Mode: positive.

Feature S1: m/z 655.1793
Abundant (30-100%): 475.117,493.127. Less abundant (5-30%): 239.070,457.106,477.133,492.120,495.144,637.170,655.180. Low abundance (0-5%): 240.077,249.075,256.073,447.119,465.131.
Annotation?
C34H32NaO12+; most likely C34H32O12 as [M+Na]+. No structure assigned. Another ion of the same compound would help confirm this. Confidence 0.77. Retention time: 307 s.
Peaks:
655.180 = precursor
637.170 = C34H30NaO11+ (loss of H2O)
493.127 = C28H22NaO7+
492.120 = C28H21NaO7+•
475.117 = C28H20NaO6+
457.106 = C28H18NaO5+
447.119 = C27H20NaO5+
249.075 = C13H13O5+
239.070 = C15H11O3+

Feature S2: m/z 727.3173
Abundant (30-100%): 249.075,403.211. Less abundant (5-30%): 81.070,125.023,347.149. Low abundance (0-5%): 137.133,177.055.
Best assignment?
Tentative composition C35H51O16+. Confidence 0.58. Retention time: 326 s.
Peaks:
403.211 = C23H31O6+
347.149 = C19H23O6+
249.075 = C13H13O5+
177.055 = C10H9O3+
137.133 = C10H17+
125.023 = C6H5O3+
81.070 = C6H9+

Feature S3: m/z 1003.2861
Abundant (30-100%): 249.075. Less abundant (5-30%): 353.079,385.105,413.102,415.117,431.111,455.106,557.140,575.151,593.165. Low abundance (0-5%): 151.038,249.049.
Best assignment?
C48H52NaO22+; most likely C24H26O11 as [2M+Na]+. No structure assigned. Another ion of the same compound would help confirm this. Confidence 0.80. Retention time: 342 s.
Peaks:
575.151 = C29H28NaO11+
557.140 = C29H26NaO10+
431.111 = C23H20NaO7+
385.105 = C22H18NaO5+
249.075 = C13H13O5+
151.038 = C8H7O3+

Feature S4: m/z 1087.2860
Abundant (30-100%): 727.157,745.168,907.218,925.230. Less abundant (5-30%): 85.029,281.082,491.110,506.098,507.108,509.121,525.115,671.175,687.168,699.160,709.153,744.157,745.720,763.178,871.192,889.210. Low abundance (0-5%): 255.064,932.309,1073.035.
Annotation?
Mass differences fit C12H20O10 to 763.178. Low-mass fragments fit 85.029 C4H5O2+. Retention time: 322 s.

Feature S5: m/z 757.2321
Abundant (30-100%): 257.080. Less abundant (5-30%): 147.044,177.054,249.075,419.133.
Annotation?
Formula candidates: C37H41O17+ (score 0.70, explains 97%); C35H42NaO17+ (score 0.09, explains 97%). If right, neutral C37H40O17, [M+H]+. If C37H41O17+: peaks explained: 419.133 C21H23O9+, 257.080 C15H13O4+, 249.075 C13H13O5+, 177.054 C10H9O3+, 147.044 C9H7O2+. Retention time: 283 s.

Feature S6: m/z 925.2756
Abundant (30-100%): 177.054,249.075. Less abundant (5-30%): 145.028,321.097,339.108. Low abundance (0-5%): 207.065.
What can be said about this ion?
Tentative composition C45H49O21+. Confidence 0.57. Retention time: 325 s.
Structure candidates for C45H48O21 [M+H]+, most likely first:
COc1cc(C=CC(=O)OCC2OC(COC(=O)C=Cc3ccc(O)cc3)(OC3OC(COC(C)=O)C(O)C(O)C3OC(C)=O)C(OC(=O)C=Cc3ccc(O)c(OC)c3)C2O)ccc1O, p=0.26
not listed, p=0.74
Peaks:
339.108 = C16H19O8+
321.097 = C16H17O7+
249.075 = C13H13O5+
207.065 = C11H11O4+
177.054 = C10H9O3+
145.028 = C9H5O2+

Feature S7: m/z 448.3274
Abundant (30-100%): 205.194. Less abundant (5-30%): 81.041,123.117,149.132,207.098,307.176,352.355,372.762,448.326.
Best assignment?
Formula candidates: C23H46NO7+ (score 0.64, explains 67%). If C23H46NO7+: assigned ions: 307.176 C14H27O7+, 205.194 C15H25+, 149.132 C11H17+, 123.117 C9H15+. Retention time: 354 s.

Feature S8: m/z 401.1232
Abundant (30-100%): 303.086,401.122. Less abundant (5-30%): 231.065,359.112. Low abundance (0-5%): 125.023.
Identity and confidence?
Tentative composition C21H21O8+. Confidence 0.79. Retention time: 331 s.
Peaks:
401.122 = precursor
359.112 = C19H19O7+ (loss of C2H2O)
303.086 = C16H15O6+ (loss of C5H6O2)
231.065 = C13H11O4+
125.023 = C6H5O3+

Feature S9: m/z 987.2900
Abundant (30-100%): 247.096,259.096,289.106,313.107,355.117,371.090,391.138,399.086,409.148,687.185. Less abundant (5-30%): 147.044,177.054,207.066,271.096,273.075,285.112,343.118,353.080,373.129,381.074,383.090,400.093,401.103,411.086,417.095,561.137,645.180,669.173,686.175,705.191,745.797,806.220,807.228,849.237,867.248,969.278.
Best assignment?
Tentative composition C50H51O21+. Confidence 0.65. Retention time: 300 s.
Peaks:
969.278 = C50H49O20+ (loss of H2O)
867.248 = C46H43O17+
849.237 = C46H41O16+
807.228 = C44H39O15+
806.220 = C44H38O15+•
705.191 = C29H37O20+
687.185 = C40H31O11+
669.173 = C40H29O10+
645.180 = C31H33O15+
411.086 = C25H15O6+
409.148 = C20H25O9+
401.103 = C24H17O6+
399.086 = C24H15O6+
391.138 = C20H23O8+
383.090 = C24H15O5+
373.129 = C20H21O7+
371.090 = C23H15O5+
355.117 = C20H19O6+
353.080 = C23H13O4+
343.118 = C19H19O6+
313.107 = C18H17O5+
289.106 = C16H17O5+
285.112 = C17H17O4+
273.075 = C15H13O5+
271.096 = C16H15O4+
259.096 = C15H15O4+
247.096 = C14H15O4+
207.066 = C11H11O4+
177.054 = C10H9O3+
147.044 = C9H7O2+

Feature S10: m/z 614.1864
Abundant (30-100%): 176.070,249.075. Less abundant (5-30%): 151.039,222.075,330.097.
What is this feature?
Tentative composition C30H32NO13+. Confidence 0.73. Retention time: 318 s.
Peaks:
330.097 = C17H16NO6+
249.075 = C13H13O5+
222.075 = C11H12NO4+
176.070 = C10H10NO2+
151.039 = C8H7O3+

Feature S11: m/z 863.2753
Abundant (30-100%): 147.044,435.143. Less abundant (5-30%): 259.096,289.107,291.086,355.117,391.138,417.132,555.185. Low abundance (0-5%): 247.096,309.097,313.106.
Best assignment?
Tentative composition C42H48NaO18+. Another ion of the same compound would help confirm this. Confidence 0.62. Retention time: 310 s.
Peaks:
309.097 = C15H17O7+
289.107 = C16H17O5+
259.096 = C15H15O4+
247.096 = C14H15O4+
147.044 = C9H7O2+

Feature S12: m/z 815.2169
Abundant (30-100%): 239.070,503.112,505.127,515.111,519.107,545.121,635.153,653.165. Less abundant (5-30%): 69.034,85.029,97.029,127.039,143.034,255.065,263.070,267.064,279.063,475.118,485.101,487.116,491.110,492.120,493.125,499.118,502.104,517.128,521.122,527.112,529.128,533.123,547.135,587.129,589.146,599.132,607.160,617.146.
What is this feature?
Mass differences fit C6H10O5 to 653.165, C6H12O6 to 635.153, C12H20O10 to 491.110. Low-mass fragments fit 97.029 C5H5O2+, 85.029 C4H5O2+, 69.034 C4H5O+. Retention time: 296 s.

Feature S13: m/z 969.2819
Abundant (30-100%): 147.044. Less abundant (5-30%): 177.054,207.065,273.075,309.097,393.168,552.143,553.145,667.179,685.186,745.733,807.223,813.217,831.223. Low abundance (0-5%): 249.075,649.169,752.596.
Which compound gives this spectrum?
Tentative composition C50H49O20+. Confidence 0.64. Retention time: 332 s.
Peaks:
667.179 = C37H31O12+
649.169 = C37H29O11+
552.143 = C32H24O9+•
393.168 = C24H25O5+
309.097 = C15H17O7+
273.075 = C15H13O5+
249.075 = C13H13O5+
207.065 = C11H11O4+
177.054 = C10H9O3+
147.044 = C9H7O2+

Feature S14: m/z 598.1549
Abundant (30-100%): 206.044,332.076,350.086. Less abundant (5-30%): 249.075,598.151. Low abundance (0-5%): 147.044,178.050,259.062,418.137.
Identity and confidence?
Formula candidates: C29H28NO13+ (score 0.66, explains 88%). If C29H28NO13+: main product ions: 350.086 C16H16NO8+, 332.076 C16H14NO7+, 249.075 C13H13O5+, 206.044 C10H8NO4+, 178.050 C9H8NO3+, 147.044 C9H7O2+. Retention time: 291 s.

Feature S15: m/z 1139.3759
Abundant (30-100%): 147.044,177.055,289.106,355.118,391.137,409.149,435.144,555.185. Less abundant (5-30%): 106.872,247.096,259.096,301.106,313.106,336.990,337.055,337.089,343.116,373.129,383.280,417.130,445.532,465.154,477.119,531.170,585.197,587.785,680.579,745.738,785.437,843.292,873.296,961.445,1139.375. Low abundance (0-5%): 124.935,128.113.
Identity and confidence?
C50H68NaO28+; most likely C25H34O14 as [2M+Na]+. No structure assigned. Another ion of the same compound would help confirm this. Confidence 0.76. Retention time: 328 s.
Peaks:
1139.375 = precursor
477.119 = C26H21O9+
417.130 = C23H22NaO6+
391.137 = C18H24NaO8+
383.280 = C22H39O5+
373.129 = C20H21O7+
355.118 = C20H19O6+
337.089 = C14H18NaO8+
337.055 = C15H13O9+
336.990 = C6H9O16+
259.096 = C15H15O4+
247.096 = C14H15O4+
177.055 = C10H9O3+
147.044 = C9H7O2+

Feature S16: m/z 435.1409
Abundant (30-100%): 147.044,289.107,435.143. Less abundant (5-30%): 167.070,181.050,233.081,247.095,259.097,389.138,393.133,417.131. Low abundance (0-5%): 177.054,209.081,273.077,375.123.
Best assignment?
Tentative composition C23H24NaO7+. Confidence 0.63. Retention time: 311 s.
Peaks:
435.143 = precursor
417.131 = C23H22NaO6+ (loss of H2O)
389.138 = C22H22NaO5+ (loss of CH2O2)
375.123 = C23H19O5+ (loss of H5NaO2)
289.107 = C16H17O5+
273.077 = C15H13O5+
259.097 = C15H15O4+
247.095 = C12H16NaO4+
233.081 = C13H13O4+
209.081 = C11H13O4+
181.050 = C9H9O4+
177.054 = C10H9O3+
167.070 = C9H11O3+
147.044 = C9H7O2+

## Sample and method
Sample origin: Aloe camperi
Instrument: Orbitrap Fusion
Study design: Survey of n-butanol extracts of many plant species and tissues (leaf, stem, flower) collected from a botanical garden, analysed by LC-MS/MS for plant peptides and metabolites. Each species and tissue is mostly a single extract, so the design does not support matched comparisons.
Material: stem
Setting: botanical garden, adult live plants
Title: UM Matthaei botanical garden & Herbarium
